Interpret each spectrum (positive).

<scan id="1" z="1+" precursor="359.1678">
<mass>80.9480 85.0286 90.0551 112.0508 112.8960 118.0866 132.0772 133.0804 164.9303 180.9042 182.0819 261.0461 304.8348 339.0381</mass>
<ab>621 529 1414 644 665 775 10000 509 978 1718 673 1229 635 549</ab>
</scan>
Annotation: Fragments with one fitting formula: 118.0866 C5H12NO2+, 112.0508 C4H6N3O+, 90.0551 C3H8NO2+, 85.0286 C4H5O2+. Eluted at 0.7 min.

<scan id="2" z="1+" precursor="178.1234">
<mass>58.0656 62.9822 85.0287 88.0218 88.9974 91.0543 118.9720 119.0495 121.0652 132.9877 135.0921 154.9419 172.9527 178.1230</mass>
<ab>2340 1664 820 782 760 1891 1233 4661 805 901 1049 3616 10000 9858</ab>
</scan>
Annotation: The ion is C11H16NO+. This scan alone may not settle the call. Eluted at 0.7 min.

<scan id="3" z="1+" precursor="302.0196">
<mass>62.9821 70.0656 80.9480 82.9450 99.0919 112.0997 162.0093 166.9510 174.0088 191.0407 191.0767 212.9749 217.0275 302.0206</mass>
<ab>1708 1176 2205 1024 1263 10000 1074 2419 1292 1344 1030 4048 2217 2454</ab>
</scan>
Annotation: Fragments with one fitting formula: 99.0919 C5H11N2+, 70.0656 C4H8N+. Eluted at 0.8 min.

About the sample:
Organism: Rattus norvegicus
Mass spectrometer: Q Exactive
Sample: sex: female
Project: Nicotine Feeding Response Metabolomics
MassIVE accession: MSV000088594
